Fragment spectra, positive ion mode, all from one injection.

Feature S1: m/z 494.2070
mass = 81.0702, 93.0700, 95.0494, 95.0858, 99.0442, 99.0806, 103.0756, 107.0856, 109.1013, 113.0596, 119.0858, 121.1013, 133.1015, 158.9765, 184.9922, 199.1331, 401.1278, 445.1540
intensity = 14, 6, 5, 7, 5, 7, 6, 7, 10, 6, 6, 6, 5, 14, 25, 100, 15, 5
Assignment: Likely formula C23H34Cl2O6 ([M+NH4]+, ion C23H38Cl2NO6+). Estimated probability 0.79. Eluted at 660 s.
Peak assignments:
- 81.0702 = C6H9+
- 93.0700 = C7H9+
- 95.0494 = C6H7O+
- 95.0858 = C7H11+
- 99.0442 = C5H7O2+
- 99.0806 = C6H11O+
- 103.0756 = C5H11O2+
- 107.0856 = C8H11+
- 109.1013 = C8H13+
- 113.0596 = C6H9O2+
- 119.0858 = C9H11+
- 121.1013 = C9H13+
- 133.1015 = C10H13+
- 158.9765 = C7H5Cl2+
- 184.9922 = C9H7Cl2+
- 199.1331 = C11H19O3+
- 401.1278 = C20H27Cl2O4+
- 445.1540 = C22H31Cl2O5+

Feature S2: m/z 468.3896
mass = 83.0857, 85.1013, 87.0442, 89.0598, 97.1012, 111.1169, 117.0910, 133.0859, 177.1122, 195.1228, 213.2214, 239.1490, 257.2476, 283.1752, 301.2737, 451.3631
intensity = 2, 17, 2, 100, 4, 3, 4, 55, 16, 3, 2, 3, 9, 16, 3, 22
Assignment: Likely formula C24H50O7 ([M+NH4]+, ion C24H54NO7+). Class: Organooxygen compounds. Estimated probability 0.82. Eluted at 658 s.
Chance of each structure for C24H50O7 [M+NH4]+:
- Hexaethylene glycol monododecyl ether, CCCCCCCCCCCCOCCOCCOCCOCCOCCOCCO 38%
- CCCCCCCCCCC(C)OCCOCCOCCOCCOCCOCCO (in silico) 5%
- other 57%
Peak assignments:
- 85.1013 = C6H13+
- 97.1012 = C7H13+
- 257.2476 = C16H33O2+
- 283.1752 = C12H27O7+
- 451.3631 = C24H51O7+

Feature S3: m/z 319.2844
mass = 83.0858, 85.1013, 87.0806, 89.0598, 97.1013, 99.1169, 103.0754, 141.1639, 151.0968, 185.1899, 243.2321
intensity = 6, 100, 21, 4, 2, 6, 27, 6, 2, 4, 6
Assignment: Tentatively Triethylene Glycol Monododecyl Ether, CCCCCCCCCCCCOCCOCCOCCO or a related isomer (C18H38O4, [M+H]+). Class: Organooxygen compounds. Estimated probability 0.57. Eluted at 657 s.
Peak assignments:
- 83.0858 = C6H11+
- 85.1013 = C6H13+
- 87.0806 = C5H11O+
- 99.1169 = C7H15+
- 103.0754 = C5H11O2+
- 141.1639 = C10H21+
- 243.2321 = C15H31O2+

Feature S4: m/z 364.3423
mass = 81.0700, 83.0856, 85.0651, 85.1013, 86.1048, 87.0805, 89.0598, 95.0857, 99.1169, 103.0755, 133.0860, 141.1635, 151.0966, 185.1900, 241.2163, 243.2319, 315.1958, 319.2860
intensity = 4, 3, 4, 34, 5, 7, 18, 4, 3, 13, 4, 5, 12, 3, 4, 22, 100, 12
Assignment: Ion formula probably C20H46NO4+. A better scan would help confirm this. Some main peaks are unassigned, so the spectrum may be mixed. Eluted at 657 s.

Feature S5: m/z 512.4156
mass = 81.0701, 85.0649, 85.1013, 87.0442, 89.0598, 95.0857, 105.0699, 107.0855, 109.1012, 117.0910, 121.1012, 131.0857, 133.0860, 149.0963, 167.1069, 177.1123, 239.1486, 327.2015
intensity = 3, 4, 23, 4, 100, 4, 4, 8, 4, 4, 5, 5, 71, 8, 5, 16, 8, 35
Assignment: Tentatively Dodecylheptaglycol, CCCCCCCCCCCCOCCOCCOCCOCCOCCOCCOCCO or a related isomer (C26H54O8, [M+NH4]+). Class: Organooxygen compounds. Estimated probability 0.67. Eluted at 655 s.
Chance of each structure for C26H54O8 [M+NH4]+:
- Dodecylheptaglycol, CCCCCCCCCCCCOCCOCCOCCOCCOCCOCCOCCO 67%
- other 33%
Peak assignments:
- 85.1013 = C6H13+
- 89.0598 = C4H9O2+
- 95.0857 = C7H11+
- 105.0699 = C8H9+
- 107.0855 = C8H11+
- 109.1012 = C8H13+
- 121.1012 = C9H13+
- 131.0857 = C10H11+
- 133.0860 = C6H13O3+
- 149.0963 = C10H13O+
- 167.1069 = C10H15O2+
- 177.1123 = C8H17O4+
- 239.1486 = C10H23O6+
- 327.2015 = C14H31O8+

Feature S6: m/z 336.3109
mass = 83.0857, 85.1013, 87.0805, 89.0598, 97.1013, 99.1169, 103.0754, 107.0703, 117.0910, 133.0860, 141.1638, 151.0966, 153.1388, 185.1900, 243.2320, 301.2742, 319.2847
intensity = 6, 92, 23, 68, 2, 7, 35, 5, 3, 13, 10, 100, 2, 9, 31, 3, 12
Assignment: Tentatively Triethylene Glycol Monododecyl Ether, CCCCCCCCCCCCOCCOCCOCCO or a related isomer (C18H38O4, [M+NH4]+). Class: Organooxygen compounds. Estimated probability 0.69. Eluted at 656 s.
Chance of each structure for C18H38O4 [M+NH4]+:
- Triethylene Glycol Monododecyl Ether, CCCCCCCCCCCCOCCOCCOCCO 69%
- 2-[2-[2-(10-methylundecoxy)ethoxy]ethoxy]ethanol, CC(C)CCCCCCCCCOCCOCCOCCO 6%
- 2-[2-[2-(3-methylundecoxy)ethoxy]ethoxy]ethanol, CCCCCCCCC(C)CCOCCOCCOCCO 5%
- 2-[2-[2-(9-methylundecoxy)ethoxy]ethoxy]ethanol, CCC(C)CCCCCCCCOCCOCCOCCO 4%
- 2-[2-[2-(5-methylundecoxy)ethoxy]ethoxy]ethanol, CCCCCCC(C)CCCCOCCOCCOCCO 3%
- other 13%
Peak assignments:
- 83.0857 = C6H11+
- 85.1013 = C6H13+
- 87.0805 = C5H11O+
- 99.1169 = C7H15+
- 103.0754 = C5H11O2+
- 107.0703 = C4H11O3+
- 141.1638 = C10H21+
- 151.0966 = C6H15O4+
- 243.2320 = C15H31O2+
- 319.2847 = C18H39O4+

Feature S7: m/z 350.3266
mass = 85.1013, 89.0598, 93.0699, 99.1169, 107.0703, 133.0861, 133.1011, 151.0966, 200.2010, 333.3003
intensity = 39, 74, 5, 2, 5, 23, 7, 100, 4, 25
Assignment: Tentatively 2-[2-(2-tridecoxyethoxy)ethoxy]ethanol, CCCCCCCCCCCCCOCCOCCOCCO or a related isomer (C19H40O4, [M+NH4]+). Class: Organooxygen compounds. Estimated probability 0.57. Eluted at 659 s.
Chance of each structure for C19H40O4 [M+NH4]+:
- 2-[2-(2-tridecoxyethoxy)ethoxy]ethanol, CCCCCCCCCCCCCOCCOCCOCCO 57%
- other 43%
Peak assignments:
- 85.1013 = C6H13+
- 93.0699 = C7H9+
- 107.0703 = C4H11O3+
- 133.1011 = C10H13+
- 151.0966 = C6H15O4+
- 333.3003 = C19H41O4+

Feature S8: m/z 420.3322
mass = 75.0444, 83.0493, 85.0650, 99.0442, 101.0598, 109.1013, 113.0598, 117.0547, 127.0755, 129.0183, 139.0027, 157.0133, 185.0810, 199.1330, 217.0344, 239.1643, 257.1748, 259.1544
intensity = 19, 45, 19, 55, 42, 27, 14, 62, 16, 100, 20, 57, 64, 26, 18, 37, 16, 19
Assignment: Ion formula probably C22H46NO6+. Estimated probability 0.54. Eluted at 654 s.
Peak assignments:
- 75.0444 = C3H7O2+
- 83.0493 = C5H7O+
- 85.0650 = C5H9O+
- 99.0442 = C5H7O2+
- 101.0598 = C5H9O2+
- 109.1013 = C8H13+
- 113.0598 = C6H9O2+
- 117.0547 = C5H9O3+
- 127.0755 = C7H11O2+
- 129.0183 = C5H5O4+
- 185.0810 = C9H13O4+
- 199.1330 = C11H19O3+

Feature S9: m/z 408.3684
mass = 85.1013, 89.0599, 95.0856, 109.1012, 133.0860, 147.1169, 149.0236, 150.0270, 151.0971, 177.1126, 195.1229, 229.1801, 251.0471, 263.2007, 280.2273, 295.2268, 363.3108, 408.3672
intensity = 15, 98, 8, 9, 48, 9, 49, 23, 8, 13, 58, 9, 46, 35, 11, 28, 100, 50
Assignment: Tentatively 2-[2-[2-(2-tetradecoxyethoxy)ethoxy]ethoxy]ethanol, CCCCCCCCCCCCCCOCCOCCOCCOCCO or a related isomer (C22H46O5, [M+NH4]+). Estimated probability 0.50. Eluted at 660 s.
Chance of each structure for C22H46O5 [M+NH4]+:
- 2-[2-[2-(2-tetradecoxyethoxy)ethoxy]ethoxy]ethanol, CCCCCCCCCCCCCCOCCOCCOCCOCCO 29%
- other 71%
Peak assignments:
- 85.1013 = C6H13+
- 95.0856 = C7H11+
- 109.1012 = C8H13+
- 147.1169 = C11H15+
- 151.0971 = C6H15O4+
- 195.1229 = C8H19O5+
- 363.3108 = C20H43O5+
- 408.3672 = C22H50NO5+ (precursor)

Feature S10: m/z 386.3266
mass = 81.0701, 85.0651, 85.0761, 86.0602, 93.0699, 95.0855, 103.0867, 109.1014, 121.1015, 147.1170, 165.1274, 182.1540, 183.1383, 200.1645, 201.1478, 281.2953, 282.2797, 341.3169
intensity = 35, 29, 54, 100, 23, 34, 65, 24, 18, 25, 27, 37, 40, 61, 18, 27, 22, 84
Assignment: Ion formula probably C22H44NO4+. Estimated probability 0.52. Eluted at 656 s.
Peak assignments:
- 81.0701 = C6H9+
- 85.0651 = C5H9O+
- 86.0602 = C4H8NO+
- 93.0699 = C7H9+
- 95.0855 = C7H11+
- 109.1014 = C8H13+
- 121.1015 = C9H13+
- 147.1170 = C11H15+
- 165.1274 = C11H17O+
- 182.1540 = C11H20NO+
- 183.1383 = C11H19O2+
- 200.1645 = C11H22NO2+
- 201.1478 = C11H21O3+
- 282.2797 = C18H36NO+

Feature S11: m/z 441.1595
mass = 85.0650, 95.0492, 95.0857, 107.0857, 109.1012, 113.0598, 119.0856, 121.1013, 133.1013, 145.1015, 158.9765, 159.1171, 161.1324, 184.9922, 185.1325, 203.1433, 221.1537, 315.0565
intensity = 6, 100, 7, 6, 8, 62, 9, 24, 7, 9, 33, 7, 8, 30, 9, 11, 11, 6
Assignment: By mass alone: 161.1324 C12H17+, 159.1171 C12H15+, 145.1015 C11H13+, 133.1013 C10H13+, 121.1013 C9H13+, 119.0856 C9H11+, 113.0598 C6H9O2+, 109.1012 C8H13+, 107.0857 C8H11+, 95.0857 C7H11+, 95.0492 C6H7O+, 85.0650 C5H9O+. Tentative formulas, best first: C21H31O6P2+ (97% of fragment height). Eluted at 652 s.

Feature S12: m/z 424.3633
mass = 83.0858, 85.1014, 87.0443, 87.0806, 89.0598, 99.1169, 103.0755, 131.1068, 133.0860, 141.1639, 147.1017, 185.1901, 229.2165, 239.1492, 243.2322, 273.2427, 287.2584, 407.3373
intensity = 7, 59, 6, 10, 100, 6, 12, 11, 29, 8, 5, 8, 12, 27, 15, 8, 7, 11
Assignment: [M+NH4]+ of C22H46O6; probably Laureth-5, CCCCCCCCCCCCOCCOCCOCCOCCOCCO or a near isomer. Class: Organooxygen compounds. Estimated probability 0.77. Eluted at 653 s.
Chance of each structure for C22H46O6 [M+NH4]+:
- Laureth-5, CCCCCCCCCCCCOCCOCCOCCOCCOCCO 77%
- other 23%
Peak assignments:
- 83.0858 = C6H11+
- 85.1014 = C6H13+
- 87.0443 = C4H7O2+
- 87.0806 = C5H11O+
- 99.1169 = C7H15+
- 103.0755 = C5H11O2+
- 131.1068 = C7H15O2+
- 141.1639 = C10H21+
- 147.1017 = C7H15O3+
- 185.1901 = C12H25O+
- 229.2165 = C14H29O2+
- 239.1492 = C10H23O6+
- 407.3373 = C22H47O6+

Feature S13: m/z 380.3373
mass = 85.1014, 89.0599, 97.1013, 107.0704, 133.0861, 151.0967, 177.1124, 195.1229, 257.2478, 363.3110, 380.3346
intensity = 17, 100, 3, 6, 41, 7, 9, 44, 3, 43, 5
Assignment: [M+NH4]+ of C20H42O5; probably 3,6,9,12-Tetraoxatetracosan-1-ol, CCCCCCCCCCCCOCCOCCOCCOCCO or a near isomer. Class: Organooxygen compounds. Estimated probability 0.83. Eluted at 661 s.
Chance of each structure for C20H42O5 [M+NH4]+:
- 3,6,9,12-Tetraoxatetracosan-1-ol, CCCCCCCCCCCCOCCOCCOCCOCCO 83%
- 2-[2-[2-[2-(3-methylundecoxy)ethoxy]ethoxy]ethoxy]ethanol, CCCCCCCCC(C)CCOCCOCCOCCOCCO 6%
- other 11%
Peak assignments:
- 85.1014 = C6H13+
- 107.0704 = C4H11O3+
- 151.0967 = C6H15O4+
- 195.1229 = C8H19O5+
- 363.3110 = C20H43O5+
- 380.3346 = C20H46NO5+ (precursor)

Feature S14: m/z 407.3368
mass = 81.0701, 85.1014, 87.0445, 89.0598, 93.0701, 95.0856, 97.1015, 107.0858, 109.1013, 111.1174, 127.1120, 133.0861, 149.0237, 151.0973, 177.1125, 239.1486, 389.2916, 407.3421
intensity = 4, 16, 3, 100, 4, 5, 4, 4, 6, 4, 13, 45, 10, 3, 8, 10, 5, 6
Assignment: [M+H]+ of C22H46O6; probably Laureth-5, CCCCCCCCCCCCOCCOCCOCCOCCOCCO or a near isomer. Class: Organooxygen compounds. Estimated probability 0.71. Eluted at 659 s.
Chance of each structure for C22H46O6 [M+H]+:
- Laureth-5, CCCCCCCCCCCCOCCOCCOCCOCCOCCO 71%
- CCCCCCCCC(C)CCOCCOCCOCCOCCOCCO 4%
- CCCCCCC(C)CCCCOCCOCCOCCOCCOCCO 3%
- other 22%
Peak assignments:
- 81.0701 = C6H9+
- 85.1014 = C6H13+
- 95.0856 = C7H11+
- 109.1013 = C8H13+
- 127.1120 = C8H15O+
- 239.1486 = C10H23O6+

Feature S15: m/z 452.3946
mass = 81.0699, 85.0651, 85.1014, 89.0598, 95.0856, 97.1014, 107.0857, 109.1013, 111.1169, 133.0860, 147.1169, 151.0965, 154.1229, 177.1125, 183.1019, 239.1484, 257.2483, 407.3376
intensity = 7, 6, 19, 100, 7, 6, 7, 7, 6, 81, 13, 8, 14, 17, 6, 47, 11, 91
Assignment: Tentatively CCCCCCCCCCCCCCOCCOCCOCCOCCOCCO or a related isomer (C24H50O6, [M+NH4]+). Class: Organooxygen compounds. Estimated probability 0.51. Eluted at 659 s.
Chance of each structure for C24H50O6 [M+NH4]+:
- CCCCCCCCCCCCCCOCCOCCOCCOCCOCCO 27%
- other 73%
Peak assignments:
- 81.0699 = C6H9+
- 85.0651 = C5H9O+
- 85.1014 = C6H13+
- 95.0856 = C7H11+
- 97.1014 = C7H13+
- 107.0857 = C8H11+
- 109.1013 = C8H13+
- 111.1169 = C8H15+
- 147.1169 = C11H15+
- 151.0965 = C6H15O4+
- 154.1229 = C9H16NO+
- 183.1019 = C10H15O3+
- 239.1484 = C10H23O6+
- 407.3376 = C22H47O6+

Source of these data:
Source given for the study: environmental samples
MS platform: Q Exactive
Preparation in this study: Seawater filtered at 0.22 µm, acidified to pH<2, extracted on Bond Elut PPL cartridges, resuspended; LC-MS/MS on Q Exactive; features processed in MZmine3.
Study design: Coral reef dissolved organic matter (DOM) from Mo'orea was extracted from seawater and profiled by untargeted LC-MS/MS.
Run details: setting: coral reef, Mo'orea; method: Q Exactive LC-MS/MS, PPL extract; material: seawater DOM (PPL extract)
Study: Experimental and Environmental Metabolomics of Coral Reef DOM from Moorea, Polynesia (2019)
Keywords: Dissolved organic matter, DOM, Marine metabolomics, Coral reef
